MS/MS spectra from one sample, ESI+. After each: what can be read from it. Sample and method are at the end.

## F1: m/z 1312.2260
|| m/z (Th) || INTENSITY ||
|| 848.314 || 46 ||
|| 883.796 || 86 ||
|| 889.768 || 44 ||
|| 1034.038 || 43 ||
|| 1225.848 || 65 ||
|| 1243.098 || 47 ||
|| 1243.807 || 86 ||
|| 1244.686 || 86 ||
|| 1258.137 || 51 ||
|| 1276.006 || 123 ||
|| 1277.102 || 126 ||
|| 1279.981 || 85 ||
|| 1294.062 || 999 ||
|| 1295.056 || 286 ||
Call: Tentative composition C80H163N2O10+. Another ion of the same compound would help confirm this. Some main peaks are unassigned, so the spectrum may be mixed. RT 23.9 min.

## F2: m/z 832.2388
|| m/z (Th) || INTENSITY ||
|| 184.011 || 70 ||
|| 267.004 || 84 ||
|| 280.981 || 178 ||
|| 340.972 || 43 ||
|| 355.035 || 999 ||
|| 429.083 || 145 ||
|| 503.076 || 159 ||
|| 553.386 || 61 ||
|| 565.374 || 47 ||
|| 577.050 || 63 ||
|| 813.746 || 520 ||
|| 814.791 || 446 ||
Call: Likely siloxane background ion. A better scan would help confirm this. RT 24.0 min.

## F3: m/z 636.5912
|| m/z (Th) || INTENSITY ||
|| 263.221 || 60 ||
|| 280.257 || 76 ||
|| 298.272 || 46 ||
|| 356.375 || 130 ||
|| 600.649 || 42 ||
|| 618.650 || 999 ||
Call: Tentative composition C40H78NO4+. Some main peaks are unassigned, so the spectrum may be mixed. RT 24.0 min.

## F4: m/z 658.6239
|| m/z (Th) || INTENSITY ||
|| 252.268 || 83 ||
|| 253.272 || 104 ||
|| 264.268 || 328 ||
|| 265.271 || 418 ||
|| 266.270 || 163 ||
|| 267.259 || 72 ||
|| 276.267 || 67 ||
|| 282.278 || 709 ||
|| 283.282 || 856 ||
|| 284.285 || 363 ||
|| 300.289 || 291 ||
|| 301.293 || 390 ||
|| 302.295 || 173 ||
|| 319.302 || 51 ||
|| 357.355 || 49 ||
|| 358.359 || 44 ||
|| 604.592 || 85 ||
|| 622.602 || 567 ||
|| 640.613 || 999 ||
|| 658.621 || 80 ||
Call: Losses from the precursor: H2O to 640.613, 2 H2O to 622.602. Tentative composition C40H82NO5+. The selected precursor is its M+2 isotope peak. RT 24.0 min.

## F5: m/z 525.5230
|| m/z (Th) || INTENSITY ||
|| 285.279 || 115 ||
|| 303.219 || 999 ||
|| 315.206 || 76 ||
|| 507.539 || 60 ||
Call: The ion is C34H69O3+. A better scan would help confirm this. Some main peaks are unassigned, so the spectrum may be mixed. RT 24.0 min.

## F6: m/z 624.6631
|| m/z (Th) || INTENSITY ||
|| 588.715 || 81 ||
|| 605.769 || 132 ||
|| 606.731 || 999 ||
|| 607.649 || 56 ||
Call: Likely inorganic or metal-containing ion. A better scan would help confirm this. RT 24.0 min.

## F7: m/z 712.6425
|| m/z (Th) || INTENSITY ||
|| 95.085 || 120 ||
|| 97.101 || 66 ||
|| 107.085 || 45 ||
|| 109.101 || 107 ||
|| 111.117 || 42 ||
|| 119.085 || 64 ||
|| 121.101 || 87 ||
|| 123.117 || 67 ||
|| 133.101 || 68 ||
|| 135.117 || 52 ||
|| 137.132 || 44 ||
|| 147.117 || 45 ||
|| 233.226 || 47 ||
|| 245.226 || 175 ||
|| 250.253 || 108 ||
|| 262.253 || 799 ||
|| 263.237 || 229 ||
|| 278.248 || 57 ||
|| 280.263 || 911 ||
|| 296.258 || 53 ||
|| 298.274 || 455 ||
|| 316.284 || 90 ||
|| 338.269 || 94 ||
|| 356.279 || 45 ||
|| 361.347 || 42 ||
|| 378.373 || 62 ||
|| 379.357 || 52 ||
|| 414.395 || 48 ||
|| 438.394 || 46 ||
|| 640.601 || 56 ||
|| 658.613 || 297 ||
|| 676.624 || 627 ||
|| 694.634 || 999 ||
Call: Losses from the precursor: H2O to 694.634, 2 H2O to 676.624, 3 H2O to 658.613. Tentatively the lipid Cer 43:1;O5 (C43H85NO6, [M+H]+). RT 24.1 min.

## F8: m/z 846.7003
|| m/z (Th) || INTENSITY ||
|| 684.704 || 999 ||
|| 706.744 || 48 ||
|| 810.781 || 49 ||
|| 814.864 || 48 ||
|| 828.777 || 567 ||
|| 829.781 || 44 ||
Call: Tentative composition C48H96NO10+. A better scan would help confirm this. RT 24.1 min.

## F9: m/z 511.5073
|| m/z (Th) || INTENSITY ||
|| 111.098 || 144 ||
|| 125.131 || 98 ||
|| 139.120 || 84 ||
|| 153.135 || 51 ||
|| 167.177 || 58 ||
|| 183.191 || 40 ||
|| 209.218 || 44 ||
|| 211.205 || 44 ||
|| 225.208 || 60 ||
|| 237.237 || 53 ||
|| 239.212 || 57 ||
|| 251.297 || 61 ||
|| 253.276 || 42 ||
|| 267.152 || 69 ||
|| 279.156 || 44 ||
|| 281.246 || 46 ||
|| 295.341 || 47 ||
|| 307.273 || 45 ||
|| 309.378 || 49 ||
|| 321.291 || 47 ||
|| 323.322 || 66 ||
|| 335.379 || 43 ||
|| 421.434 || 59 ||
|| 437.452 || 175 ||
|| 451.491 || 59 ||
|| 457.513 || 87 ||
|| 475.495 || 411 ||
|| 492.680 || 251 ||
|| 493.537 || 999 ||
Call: The ion is C33H67O3+. A better scan would help confirm this. Some main peaks are unassigned, so the spectrum may be mixed. RT 24.1 min.

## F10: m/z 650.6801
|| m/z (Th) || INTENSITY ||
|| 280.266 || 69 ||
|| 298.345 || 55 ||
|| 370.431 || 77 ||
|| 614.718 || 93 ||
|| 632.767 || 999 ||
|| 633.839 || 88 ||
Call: Tentative composition C43H88NO2+. A better scan would help confirm this. RT 24.1 min.

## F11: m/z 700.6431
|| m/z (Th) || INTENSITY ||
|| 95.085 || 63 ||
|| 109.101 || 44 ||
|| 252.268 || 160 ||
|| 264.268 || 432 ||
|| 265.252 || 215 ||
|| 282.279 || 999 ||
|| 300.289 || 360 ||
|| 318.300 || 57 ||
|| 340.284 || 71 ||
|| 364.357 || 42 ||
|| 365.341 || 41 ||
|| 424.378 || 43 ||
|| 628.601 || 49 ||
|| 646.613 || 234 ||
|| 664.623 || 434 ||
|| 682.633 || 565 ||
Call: Losses from the precursor: H2O to 682.633, 2 H2O to 664.623, 3 H2O to 646.613. Likely formula C42H85NO6 ([M+H]+, ion C42H86NO6+). Class: Sphingolipids. RT 24.2 min.

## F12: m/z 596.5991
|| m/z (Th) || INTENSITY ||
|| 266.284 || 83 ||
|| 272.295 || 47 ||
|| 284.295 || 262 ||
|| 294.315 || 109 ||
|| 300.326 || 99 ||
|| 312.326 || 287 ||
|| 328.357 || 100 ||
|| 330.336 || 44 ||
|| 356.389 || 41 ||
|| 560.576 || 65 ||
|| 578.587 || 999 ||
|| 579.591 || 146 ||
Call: Probably Cer 38:0;O2, C38H77NO3, as [M+H]+. RT 24.2 min.

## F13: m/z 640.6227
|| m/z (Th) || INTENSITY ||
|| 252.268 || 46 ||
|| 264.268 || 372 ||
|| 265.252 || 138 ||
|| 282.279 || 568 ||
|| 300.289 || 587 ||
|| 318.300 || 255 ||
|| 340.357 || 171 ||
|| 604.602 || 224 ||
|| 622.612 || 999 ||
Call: Losses from the precursor: H2O to 622.612, 2 H2O to 604.602. Probably Cer 40:0;O3, C40H81NO4, as [M+H]+. RT 24.2 min.

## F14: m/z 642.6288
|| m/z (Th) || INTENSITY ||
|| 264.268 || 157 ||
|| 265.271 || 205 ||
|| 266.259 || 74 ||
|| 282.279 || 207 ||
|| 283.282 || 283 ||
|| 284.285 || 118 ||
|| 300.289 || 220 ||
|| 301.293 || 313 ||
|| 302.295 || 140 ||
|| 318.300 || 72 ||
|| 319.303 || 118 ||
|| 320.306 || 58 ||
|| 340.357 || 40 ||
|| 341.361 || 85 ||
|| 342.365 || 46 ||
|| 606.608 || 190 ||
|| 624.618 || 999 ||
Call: Losses from the precursor: H2O to 624.618, 2 H2O to 606.608. The ion is C40H82NO4+. The selected precursor is its M+2 isotope peak. RT 24.2 min.

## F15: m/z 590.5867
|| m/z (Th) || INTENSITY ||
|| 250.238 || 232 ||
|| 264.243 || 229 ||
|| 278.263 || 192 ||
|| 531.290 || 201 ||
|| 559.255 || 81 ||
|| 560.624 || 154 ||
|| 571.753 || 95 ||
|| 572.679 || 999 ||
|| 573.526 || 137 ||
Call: The ion is C39H76NO2+. A better scan would help confirm this. Some main peaks are unassigned, so the spectrum may be mixed. RT 24.2 min.

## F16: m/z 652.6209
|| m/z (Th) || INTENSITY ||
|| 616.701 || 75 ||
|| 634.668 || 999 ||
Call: Tentative composition C41H82NO4+. A better scan would help confirm this. Some main peaks are unassigned, so the spectrum may be mixed. RT 24.3 min.

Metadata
Source given for the study: soil microbial community
Instrument: LTQ Orbitrap Velos Pro
Study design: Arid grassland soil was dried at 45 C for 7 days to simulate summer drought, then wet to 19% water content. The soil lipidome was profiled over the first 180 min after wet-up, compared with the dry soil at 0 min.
Time: 10 min after wet-up
Material: arid grassland soil
Treatment: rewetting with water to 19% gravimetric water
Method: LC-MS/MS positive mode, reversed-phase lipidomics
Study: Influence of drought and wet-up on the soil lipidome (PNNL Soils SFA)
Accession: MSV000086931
